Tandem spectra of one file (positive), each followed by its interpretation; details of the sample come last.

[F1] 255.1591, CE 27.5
55.055(30) = C4H7+
57.034(62) = C3H5O+
67.055(87) = C5H7+
69.071(30) = C5H9+
79.055(83) = C6H7+
81.071(42) = C6H9+
83.050(24) = C5H7O+
91.055(55) = C7H7+
93.070(88) = C7H9+
95.086(15) = C7H11+
97.065(22) = C6H9O+
97.102(21) = C7H13+
98.985(18)
107.086(67) = C8H11+
117.070(29) = C9H9+
121.102(15) = C9H13+
135.081(28) = C9H11O+
135.117(100) = C10H15+
145.101(19) = C11H13+
163.112(17) = C11H15O+
181.123(22) = C11H17O2+
255.158(43) = C14H23O4+ precursor
What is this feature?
C14H23O4+; most likely C14H22O4 as [M+H]+. No structure assigned.

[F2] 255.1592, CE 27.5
55.055(27) = C4H7+
57.034(54) = C3H5O+
67.055(77) = C5H7+
69.071(27) = C5H9+
79.055(77) = C6H7+
81.071(35) = C6H9+
83.050(18) = C5H7O+
91.055(31) = C7H7+
93.070(79) = C7H9+
95.086(14) = C7H11+
97.065(18) = C6H9O+
97.102(21) = C7H13+
107.086(48) = C8H11+
109.101(11) = C8H13+
117.070(11) = C9H9+
121.101(12) = C9H13+
135.081(10) = C9H11O+
135.117(100) = C10H15+
145.101(15) = C11H13+
163.112(12) = C11H15O+
181.122(15) = C11H17O2+
255.159(35) = C14H23O4+ precursor
Annotation?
C14H23O4+; most likely C14H22O4 as [M+H]+. No structure assigned.

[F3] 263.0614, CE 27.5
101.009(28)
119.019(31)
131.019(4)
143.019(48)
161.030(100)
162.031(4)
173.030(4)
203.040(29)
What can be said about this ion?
Neutral losses: C2H4O2 to 203.040, C6H10O5 to 101.009.

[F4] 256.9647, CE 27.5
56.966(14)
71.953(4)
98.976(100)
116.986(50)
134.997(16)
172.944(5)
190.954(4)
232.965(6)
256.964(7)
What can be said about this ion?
Likely inorganic or metal-containing ion.

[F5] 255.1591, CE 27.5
55.055(28) = C4H7+
57.034(57) = C3H5O+
67.055(79) = C5H7+
69.071(24) = C5H9+
71.050(9) = C4H7O+
79.055(77) = C6H7+
81.071(41) = C6H9+
83.050(20) = C5H7O+
91.055(31) = C7H7+
93.070(82) = C7H9+
95.086(14) = C7H11+
97.065(23) = C6H9O+
97.102(20) = C7H13+
107.086(57) = C8H11+
109.101(9) = C8H13+
119.086(11) = C9H11+
121.101(12) = C9H13+
135.117(100) = C10H15+
145.101(17) = C11H13+
163.112(12) = C11H15O+
181.122(17) = C11H17O2+
255.158(32) = C14H23O4+ precursor
Identity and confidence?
C14H23O4+; most likely C14H22O4 as [M+H]+. No structure assigned.

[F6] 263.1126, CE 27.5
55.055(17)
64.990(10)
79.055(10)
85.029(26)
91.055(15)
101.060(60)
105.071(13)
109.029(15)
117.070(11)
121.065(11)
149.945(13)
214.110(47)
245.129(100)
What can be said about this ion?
Neutral losses: C6H10O5 to 101.060. Fragments with one fitting formula: 109.029 C6H5O2+, 105.071 C8H9+, 101.060 C5H9O2+, 85.029 C4H5O2+, 79.055 C6H7+.

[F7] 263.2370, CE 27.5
55.055(18) = C4H7+
57.071(14) = C4H9+
67.055(91) = C5H7+
69.071(19) = C5H9+
79.055(25) = C6H7+
81.071(100) = C6H9+
83.086(13) = C6H11+
91.055(19) = C7H7+
93.070(27) = C7H9+
95.086(91) = C7H11+
105.070(14) = C8H9+
107.086(18) = C8H11+
109.102(45) = C8H13+
119.086(13) = C9H11+
121.101(19) = C9H13+
123.117(18) = C9H15+
133.101(15) = C10H13+
135.117(11) = C10H15+
147.117(10) = C11H15+
161.133(10) = C12H17+
245.226(29) = C18H29+
263.237(70) = C18H31O+ precursor
Annotation?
Ion formula C18H31O+; adduct and structure open.

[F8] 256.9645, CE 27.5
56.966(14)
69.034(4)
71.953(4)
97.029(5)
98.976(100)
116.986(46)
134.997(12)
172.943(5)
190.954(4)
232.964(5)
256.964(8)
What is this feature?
Likely inorganic or metal-containing ion.

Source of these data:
Organism listed for the study: Lygodium japonicum
MS platform: Q Exactive
Data set: Reference metabolome of Lygodium japonicum, several tissues, redundant spectra removed
